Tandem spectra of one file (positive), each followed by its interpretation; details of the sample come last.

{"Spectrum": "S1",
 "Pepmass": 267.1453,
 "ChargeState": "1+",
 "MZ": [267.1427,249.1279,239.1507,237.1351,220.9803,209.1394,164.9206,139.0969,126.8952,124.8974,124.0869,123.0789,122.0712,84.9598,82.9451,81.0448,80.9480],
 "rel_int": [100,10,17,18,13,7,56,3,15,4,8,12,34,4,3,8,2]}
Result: Neutral losses: CO to 239.1507, CH2O to 237.1351. Low-mass fragments fit 124.0869 C6H10N3+, 122.0712 C6H8N3+, 81.0448 C4H5N2+. No confident formula. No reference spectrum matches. Eluted at 0.7 min.

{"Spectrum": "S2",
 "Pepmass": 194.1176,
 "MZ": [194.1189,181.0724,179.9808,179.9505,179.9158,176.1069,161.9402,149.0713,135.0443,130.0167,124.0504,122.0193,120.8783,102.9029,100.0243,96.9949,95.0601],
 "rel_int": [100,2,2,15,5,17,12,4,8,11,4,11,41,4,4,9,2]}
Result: Tentative composition C11H16NO2+. Eluted at 0.7 min.

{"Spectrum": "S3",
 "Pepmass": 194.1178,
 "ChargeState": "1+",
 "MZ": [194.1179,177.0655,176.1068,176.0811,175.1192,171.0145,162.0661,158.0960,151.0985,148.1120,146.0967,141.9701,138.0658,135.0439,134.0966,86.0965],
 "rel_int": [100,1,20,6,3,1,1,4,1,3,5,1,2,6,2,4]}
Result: Ion C11H16NO2+, likely [M+H]+ of C11H15NO2; structure open. Estimated probability 0.74. Eluted at 0.9 min.
Peaks:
- m/z 194.1179 C11H16NO2+ precursor
- m/z 176.1068 C11H14NO+
- m/z 158.0960 C11H12N+
- m/z 148.1120 C10H14N+
- m/z 146.0967 C10H12N+
- m/z 135.0439 C8H7O2+
- m/z 134.0966 C9H12N+
- m/z 86.0965 C5H12N+

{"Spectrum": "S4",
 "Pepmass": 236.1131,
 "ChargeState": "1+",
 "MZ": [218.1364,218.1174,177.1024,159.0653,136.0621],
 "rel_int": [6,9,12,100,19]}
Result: [M+NH4]+ of C9H14O6, probably triacetin, CC(=O)OCC(COC(C)=O)OC(C)=O. Estimated probability 0.75. Eluted at 1.0 min.
Peaks:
- m/z 159.0653 C7H11O4+
Ranked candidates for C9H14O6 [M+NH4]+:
- triacetin, CC(=O)OCC(COC(C)=O)OC(C)=O: 0.75
- not listed: 0.25

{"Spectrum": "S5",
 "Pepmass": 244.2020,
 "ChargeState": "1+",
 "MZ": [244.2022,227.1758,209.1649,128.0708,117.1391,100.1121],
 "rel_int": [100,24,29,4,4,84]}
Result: Tentatively N'-(6-aminohexyl)hexanediamide, NCCCCCCNC(=O)CCCCC(N)=O (C12H25N3O2, [M+H]+). Estimated probability 0.52. Eluted at 1.1 min.
Peaks:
- m/z 244.2022 C12H26N3O2+ precursor
- m/z 227.1758 C12H23N2O2+
- m/z 209.1649 C12H21N2O+
- m/z 128.0708 C6H10NO2+
- m/z 117.1391 C6H17N2+
- m/z 100.1121 C6H14N+
Ranked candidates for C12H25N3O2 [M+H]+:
- N'-(6-aminohexyl)hexanediamide, NCCCCCCNC(=O)CCCCC(N)=O: 0.52
- not listed: 0.48

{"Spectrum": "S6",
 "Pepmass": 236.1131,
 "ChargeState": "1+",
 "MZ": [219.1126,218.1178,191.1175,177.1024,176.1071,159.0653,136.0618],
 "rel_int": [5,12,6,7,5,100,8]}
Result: [M+NH4]+ of C9H14O6, probably triacetin, CC(=O)OCC(COC(C)=O)OC(C)=O. Estimated probability 0.79. Eluted at 1.1 min.
Peaks:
- m/z 159.0653 C7H11O4+
Ranked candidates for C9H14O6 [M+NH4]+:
- triacetin, CC(=O)OCC(COC(C)=O)OC(C)=O: 0.79
- 1,1-diacetyloxypropan-2-yl acetate, CC(=O)OC(C)C(OC(C)=O)OC(C)=O: 0.04
- not listed: 0.17

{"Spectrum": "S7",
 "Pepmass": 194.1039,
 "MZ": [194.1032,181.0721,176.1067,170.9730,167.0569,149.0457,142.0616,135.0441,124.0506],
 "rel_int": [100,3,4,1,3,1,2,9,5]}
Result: Ion C8H12N5O+, likely [M+H]+ of C8H11N5O; structure open. Eluted at 1.2 min.

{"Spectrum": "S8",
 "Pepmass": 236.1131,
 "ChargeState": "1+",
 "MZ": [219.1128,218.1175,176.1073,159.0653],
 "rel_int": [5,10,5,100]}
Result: [M+NH4]+ of C9H14O6, probably triacetin, CC(=O)OCC(COC(C)=O)OC(C)=O. Class: Glycerolipids. Estimated probability 0.79. Eluted at 1.2 min.
Peaks:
- m/z 159.0653 C7H11O4+
Ranked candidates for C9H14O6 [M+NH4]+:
- triacetin, CC(=O)OCC(COC(C)=O)OC(C)=O: 0.79
- not listed: 0.21

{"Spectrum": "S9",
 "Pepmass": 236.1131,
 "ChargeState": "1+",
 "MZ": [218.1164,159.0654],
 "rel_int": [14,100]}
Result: [M+NH4]+ of C9H14O6, probably triacetin, CC(=O)OCC(COC(C)=O)OC(C)=O. Estimated probability 0.80. Eluted at 1.3 min.
Peaks:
- m/z 159.0654 C7H11O4+
Ranked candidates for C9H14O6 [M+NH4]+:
- triacetin, CC(=O)OCC(COC(C)=O)OC(C)=O: 0.80
- 1,1-diacetyloxypropan-2-yl acetate, CC(=O)OC(C)C(OC(C)=O)OC(C)=O: 0.04
- not listed: 0.16

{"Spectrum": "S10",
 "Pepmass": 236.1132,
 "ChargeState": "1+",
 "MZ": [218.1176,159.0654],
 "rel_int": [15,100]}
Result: [M+NH4]+ of C9H14O6, probably triacetin, CC(=O)OCC(COC(C)=O)OC(C)=O. Estimated probability 0.81. Eluted at 1.4 min.
Peaks:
- m/z 159.0654 C7H11O4+
Ranked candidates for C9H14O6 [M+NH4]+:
- triacetin, CC(=O)OCC(COC(C)=O)OC(C)=O: 0.81
- 1,1-diacetyloxypropan-2-yl acetate, CC(=O)OC(C)C(OC(C)=O)OC(C)=O: 0.04
- not listed: 0.15

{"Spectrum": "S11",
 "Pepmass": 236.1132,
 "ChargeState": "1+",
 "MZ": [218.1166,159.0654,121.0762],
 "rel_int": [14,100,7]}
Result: [M+NH4]+ of C9H14O6, probably triacetin, CC(=O)OCC(COC(C)=O)OC(C)=O. Estimated probability 0.81. Eluted at 1.5 min.
Peaks:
- m/z 159.0654 C7H11O4+
Ranked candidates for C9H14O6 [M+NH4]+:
- triacetin, CC(=O)OCC(COC(C)=O)OC(C)=O: 0.81
- 1,1-diacetyloxypropan-2-yl acetate, CC(=O)OC(C)C(OC(C)=O)OC(C)=O: 0.04
- not listed: 0.15

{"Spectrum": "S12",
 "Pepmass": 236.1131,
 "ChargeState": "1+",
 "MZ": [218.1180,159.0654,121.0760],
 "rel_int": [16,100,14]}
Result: [M+NH4]+ of C9H14O6, probably triacetin, CC(=O)OCC(COC(C)=O)OC(C)=O. Estimated probability 0.79. Eluted at 1.6 min.
Peaks:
- m/z 159.0654 C7H11O4+
Ranked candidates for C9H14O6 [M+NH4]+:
- triacetin, CC(=O)OCC(COC(C)=O)OC(C)=O: 0.79
- 1,1-diacetyloxypropan-2-yl acetate, CC(=O)OC(C)C(OC(C)=O)OC(C)=O: 0.04
- not listed: 0.17

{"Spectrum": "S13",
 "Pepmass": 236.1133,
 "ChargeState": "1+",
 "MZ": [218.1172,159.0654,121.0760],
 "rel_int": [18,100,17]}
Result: [M+NH4]+ of C9H14O6, probably triacetin, CC(=O)OCC(COC(C)=O)OC(C)=O. This scan alone may not settle the call. Estimated probability 0.76. Eluted at 1.7 min.
Peaks:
- m/z 159.0654 C7H11O4+
Ranked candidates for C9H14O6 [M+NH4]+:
- triacetin, CC(=O)OCC(COC(C)=O)OC(C)=O: 0.76
- 1,1-diacetyloxypropan-2-yl acetate, CC(=O)OC(C)C(OC(C)=O)OC(C)=O: 0.04
- not listed: 0.20

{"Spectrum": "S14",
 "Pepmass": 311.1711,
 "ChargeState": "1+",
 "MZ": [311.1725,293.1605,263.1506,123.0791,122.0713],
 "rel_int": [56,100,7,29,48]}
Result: Neutral losses: H2O to 293.1605. Formula candidates: C14H23N4O4+ (score 0.77, explains 100%). The first would be C14H22N4O4 as [M+H]+. Under C14H23N4O4+: fragments: 293.1605 C14H21N4O3+, 263.1506 C13H19N4O2+, 122.0713 C6H8N3+. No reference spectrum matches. Eluted at 1.8 min.

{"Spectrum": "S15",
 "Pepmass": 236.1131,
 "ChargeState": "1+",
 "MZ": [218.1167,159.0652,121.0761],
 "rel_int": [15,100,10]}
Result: [M+NH4]+ of C9H14O6, probably triacetin, CC(=O)OCC(COC(C)=O)OC(C)=O. Estimated probability 0.80. Eluted at 1.8 min.
Peaks:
- m/z 159.0652 C7H11O4+
Ranked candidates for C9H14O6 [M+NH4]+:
- triacetin, CC(=O)OCC(COC(C)=O)OC(C)=O: 0.80
- 1,1-diacetyloxypropan-2-yl acetate, CC(=O)OC(C)C(OC(C)=O)OC(C)=O: 0.04
- not listed: 0.16

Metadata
Source given for the study: environmental samples
MS platform: Q Exactive
Study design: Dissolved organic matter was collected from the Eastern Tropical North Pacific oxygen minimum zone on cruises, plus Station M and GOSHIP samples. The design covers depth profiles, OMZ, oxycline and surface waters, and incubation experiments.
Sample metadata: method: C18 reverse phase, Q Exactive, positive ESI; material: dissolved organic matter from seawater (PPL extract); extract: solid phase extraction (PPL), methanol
Data set: Lab ETNP 2017 and 2018
Tags: DOM, marine metabolomes
Repository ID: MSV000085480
